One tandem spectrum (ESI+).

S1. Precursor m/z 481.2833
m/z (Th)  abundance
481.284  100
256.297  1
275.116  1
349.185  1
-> Composition C28H43NaO3P+; not identified further. This ion alone may not settle the call. It comes off at 8.5 min.

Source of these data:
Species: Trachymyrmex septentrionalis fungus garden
Instrument: maXis
Material: fungus garden
Method: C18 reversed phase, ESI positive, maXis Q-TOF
Extract: dichloromethane:methanol 2:1
Dataset: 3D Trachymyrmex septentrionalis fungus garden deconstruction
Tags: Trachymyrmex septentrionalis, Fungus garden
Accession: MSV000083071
